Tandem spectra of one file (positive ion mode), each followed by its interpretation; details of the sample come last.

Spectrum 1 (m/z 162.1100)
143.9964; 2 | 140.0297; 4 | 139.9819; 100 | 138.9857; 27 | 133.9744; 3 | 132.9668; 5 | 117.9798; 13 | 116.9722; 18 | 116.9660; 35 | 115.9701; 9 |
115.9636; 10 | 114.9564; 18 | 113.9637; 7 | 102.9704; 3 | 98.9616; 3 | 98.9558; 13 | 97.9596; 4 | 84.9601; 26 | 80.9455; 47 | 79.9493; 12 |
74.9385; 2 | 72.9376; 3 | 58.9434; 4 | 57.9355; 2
Likely inorganic or metal-containing ion. Retention time: 0.1 min.

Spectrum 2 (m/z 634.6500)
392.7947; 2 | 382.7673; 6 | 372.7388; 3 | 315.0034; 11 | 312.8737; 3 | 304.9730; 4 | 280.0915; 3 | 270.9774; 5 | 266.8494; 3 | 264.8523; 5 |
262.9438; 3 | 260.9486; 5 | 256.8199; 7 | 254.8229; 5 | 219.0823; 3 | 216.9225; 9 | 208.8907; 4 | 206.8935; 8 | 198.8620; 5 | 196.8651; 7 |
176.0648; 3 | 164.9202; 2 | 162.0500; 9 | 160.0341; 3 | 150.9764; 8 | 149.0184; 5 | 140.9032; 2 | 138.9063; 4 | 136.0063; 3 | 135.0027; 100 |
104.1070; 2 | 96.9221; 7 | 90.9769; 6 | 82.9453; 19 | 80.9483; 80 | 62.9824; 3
Likely inorganic or metal-containing ion. Retention time: 0.3 min.

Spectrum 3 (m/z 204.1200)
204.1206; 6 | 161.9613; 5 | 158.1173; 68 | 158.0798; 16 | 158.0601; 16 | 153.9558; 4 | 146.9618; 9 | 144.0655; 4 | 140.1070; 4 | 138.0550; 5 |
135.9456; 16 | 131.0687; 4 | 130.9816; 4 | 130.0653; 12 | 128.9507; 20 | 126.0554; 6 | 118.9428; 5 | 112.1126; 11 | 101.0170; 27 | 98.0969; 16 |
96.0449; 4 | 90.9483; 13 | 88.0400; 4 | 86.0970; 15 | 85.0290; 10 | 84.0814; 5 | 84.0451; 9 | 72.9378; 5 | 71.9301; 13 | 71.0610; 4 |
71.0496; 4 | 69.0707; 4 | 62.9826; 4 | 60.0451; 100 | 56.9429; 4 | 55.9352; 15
Likely inorganic or metal-containing ion. This scan alone may not settle the call. Retention time: 0.5 min.

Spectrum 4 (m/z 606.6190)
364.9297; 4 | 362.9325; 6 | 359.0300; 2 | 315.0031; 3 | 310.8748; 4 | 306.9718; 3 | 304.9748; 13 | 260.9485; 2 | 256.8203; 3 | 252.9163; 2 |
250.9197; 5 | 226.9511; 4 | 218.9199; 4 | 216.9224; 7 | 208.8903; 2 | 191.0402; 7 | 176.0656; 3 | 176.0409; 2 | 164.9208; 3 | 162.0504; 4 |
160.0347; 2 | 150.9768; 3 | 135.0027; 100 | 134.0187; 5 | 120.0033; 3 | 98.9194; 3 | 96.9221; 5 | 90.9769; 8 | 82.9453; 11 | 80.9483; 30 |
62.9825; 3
Likely inorganic or metal-containing ion. Retention time: 0.3 min.

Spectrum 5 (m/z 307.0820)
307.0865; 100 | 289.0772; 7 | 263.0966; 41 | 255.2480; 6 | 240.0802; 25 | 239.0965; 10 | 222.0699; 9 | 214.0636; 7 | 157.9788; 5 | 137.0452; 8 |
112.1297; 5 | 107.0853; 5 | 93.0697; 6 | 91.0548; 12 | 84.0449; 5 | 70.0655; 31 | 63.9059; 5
Small ions: 91.0548 C7H7+, 84.0449 C4H6NO+, 70.0655 C4H8N+. Possible markers: 91.0548 (benzyl or tropylium), 70.0655 (proline immonium). Retention time: 2.5 min.

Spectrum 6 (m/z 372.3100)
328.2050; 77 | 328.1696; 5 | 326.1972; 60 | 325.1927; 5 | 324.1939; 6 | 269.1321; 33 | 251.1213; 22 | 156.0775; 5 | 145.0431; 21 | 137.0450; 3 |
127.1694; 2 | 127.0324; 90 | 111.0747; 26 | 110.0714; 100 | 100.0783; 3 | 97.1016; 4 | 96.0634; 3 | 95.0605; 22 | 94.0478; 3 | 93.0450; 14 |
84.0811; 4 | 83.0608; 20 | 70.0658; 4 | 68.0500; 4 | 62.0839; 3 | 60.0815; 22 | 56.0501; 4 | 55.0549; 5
The ion is C21H42NO4+. This scan alone may not settle the call. Some main peaks are unassigned, so the spectrum may be mixed. Retention time: 2.6 min.

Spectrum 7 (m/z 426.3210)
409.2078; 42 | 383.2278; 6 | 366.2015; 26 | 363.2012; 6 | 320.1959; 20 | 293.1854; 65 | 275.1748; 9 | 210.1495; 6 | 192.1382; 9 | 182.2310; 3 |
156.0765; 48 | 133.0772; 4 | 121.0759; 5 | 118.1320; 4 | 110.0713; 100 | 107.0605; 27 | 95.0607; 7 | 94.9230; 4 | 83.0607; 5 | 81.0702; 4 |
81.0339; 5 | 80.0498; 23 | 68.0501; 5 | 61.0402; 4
Best ion formula, uncertain: C24H44NO5+. Retention time: 2.1 min.

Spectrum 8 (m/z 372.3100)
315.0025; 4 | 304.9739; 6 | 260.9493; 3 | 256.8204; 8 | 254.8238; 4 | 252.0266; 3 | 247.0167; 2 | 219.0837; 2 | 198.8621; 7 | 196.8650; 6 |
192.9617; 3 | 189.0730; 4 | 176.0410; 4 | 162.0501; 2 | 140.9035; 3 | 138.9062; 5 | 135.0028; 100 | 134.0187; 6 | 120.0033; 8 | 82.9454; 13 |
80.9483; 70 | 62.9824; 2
Best ion formula, uncertain: C21H42NO4+. This scan alone may not settle the call. Some main peaks are unassigned, so the spectrum may be mixed. Retention time: 0.3 min.

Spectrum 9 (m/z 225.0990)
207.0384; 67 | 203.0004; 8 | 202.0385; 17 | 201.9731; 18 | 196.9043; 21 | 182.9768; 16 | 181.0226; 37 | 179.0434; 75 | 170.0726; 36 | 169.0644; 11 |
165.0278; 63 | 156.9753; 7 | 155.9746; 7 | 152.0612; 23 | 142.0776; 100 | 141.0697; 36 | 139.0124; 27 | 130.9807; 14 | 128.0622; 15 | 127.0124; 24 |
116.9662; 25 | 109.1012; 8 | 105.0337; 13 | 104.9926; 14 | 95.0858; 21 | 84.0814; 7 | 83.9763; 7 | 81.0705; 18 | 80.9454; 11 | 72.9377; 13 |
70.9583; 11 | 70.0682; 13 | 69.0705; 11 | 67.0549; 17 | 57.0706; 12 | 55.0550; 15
Small ions: 109.1012 C8H13+, 95.0858 C7H11+, 84.0814 C5H10N+, 81.0705 C6H9+, 69.0705 C5H9+, 67.0549 C5H7+, 57.0706 C4H9+, 55.0550 C4H7+. Retention time: 0.9 min.

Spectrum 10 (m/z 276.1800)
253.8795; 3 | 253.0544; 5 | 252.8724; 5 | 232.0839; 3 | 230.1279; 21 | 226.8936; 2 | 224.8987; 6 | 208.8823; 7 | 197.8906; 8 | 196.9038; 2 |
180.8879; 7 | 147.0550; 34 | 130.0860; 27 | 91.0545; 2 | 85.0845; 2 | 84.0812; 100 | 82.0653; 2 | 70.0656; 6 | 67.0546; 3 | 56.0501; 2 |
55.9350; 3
Likely inorganic or metal-containing ion. This scan alone may not settle the call. Retention time: 2.4 min.

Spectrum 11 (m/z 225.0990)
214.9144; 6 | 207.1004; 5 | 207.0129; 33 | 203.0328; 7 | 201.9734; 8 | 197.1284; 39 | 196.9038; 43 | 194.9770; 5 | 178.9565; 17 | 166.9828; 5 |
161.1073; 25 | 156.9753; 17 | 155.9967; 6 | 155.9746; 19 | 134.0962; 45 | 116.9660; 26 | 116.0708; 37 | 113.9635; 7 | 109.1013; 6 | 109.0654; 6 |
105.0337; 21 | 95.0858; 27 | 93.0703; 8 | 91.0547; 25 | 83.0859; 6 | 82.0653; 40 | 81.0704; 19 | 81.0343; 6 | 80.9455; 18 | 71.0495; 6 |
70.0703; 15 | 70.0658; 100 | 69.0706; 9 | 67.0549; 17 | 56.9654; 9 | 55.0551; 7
Small ions: 116.0708 C5H10NO2+, 95.0858 C7H11+, 91.0547 C7H7+, 82.0653 C5H8N+, 81.0704 C6H9+, 70.0658 C4H8N+, 69.0706 C5H9+, 67.0549 C5H7+. Possible markers: 91.0547 (benzyl or tropylium), 70.0658 (proline immonium). Retention time: 2.2 min.

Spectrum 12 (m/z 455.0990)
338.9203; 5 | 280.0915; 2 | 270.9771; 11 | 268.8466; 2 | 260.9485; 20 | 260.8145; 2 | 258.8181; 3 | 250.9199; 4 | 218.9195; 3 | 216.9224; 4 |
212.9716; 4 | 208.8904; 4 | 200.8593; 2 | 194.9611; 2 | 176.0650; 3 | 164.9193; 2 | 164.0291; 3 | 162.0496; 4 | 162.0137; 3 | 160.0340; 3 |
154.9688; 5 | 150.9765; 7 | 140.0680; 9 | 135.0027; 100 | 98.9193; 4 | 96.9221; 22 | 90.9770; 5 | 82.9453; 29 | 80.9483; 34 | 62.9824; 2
Likely inorganic or metal-containing ion. Retention time: 0.3 min.

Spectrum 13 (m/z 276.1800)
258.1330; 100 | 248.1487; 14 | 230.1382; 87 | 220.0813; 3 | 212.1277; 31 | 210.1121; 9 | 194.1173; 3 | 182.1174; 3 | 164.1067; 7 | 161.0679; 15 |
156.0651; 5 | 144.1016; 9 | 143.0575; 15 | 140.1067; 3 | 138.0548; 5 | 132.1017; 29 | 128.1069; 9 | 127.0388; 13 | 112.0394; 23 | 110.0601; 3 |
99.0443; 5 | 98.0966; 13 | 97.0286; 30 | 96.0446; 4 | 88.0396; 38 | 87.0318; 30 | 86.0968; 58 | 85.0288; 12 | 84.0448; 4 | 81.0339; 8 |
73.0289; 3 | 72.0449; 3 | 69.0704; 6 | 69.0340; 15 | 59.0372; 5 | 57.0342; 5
Likely inorganic or metal-containing ion. This scan alone may not settle the call. Retention time: 0.6 min.

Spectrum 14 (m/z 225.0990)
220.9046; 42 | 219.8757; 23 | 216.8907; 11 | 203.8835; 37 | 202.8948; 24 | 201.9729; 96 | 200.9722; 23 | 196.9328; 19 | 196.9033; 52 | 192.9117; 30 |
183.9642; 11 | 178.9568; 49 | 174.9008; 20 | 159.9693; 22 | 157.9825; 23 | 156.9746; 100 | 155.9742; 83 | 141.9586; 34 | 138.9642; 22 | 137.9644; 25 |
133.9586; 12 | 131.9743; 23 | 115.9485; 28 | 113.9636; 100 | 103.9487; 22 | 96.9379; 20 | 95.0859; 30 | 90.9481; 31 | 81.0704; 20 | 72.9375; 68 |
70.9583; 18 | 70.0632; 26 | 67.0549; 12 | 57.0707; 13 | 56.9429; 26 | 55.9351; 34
Likely inorganic or metal-containing ion. Retention time: 0.0 min.

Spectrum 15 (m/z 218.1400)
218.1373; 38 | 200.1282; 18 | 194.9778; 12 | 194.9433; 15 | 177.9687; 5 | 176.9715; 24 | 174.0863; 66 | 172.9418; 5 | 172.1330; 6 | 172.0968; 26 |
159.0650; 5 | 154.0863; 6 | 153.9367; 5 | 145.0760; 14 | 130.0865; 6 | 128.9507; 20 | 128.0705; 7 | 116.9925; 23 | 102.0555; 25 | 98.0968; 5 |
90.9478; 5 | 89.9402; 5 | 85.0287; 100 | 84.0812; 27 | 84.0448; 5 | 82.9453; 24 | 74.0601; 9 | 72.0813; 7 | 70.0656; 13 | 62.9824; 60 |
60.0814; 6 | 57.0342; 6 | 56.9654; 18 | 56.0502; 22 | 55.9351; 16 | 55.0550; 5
The ion is C10H20NO4+. This scan alone may not settle the call. Retention time: 0.6 min.

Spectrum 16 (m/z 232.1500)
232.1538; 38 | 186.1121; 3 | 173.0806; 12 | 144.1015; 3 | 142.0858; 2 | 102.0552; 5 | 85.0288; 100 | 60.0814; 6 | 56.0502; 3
Small ions: 60.0814 C3H10N+. Retention time: 0.9 min.

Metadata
Source: Papio
Acquired on: Q Exactive
Preparation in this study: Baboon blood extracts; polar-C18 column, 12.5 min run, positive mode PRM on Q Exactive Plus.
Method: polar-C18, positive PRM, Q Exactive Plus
Material: blood
Title: Massive UTEP BB Pos PRM 04192019
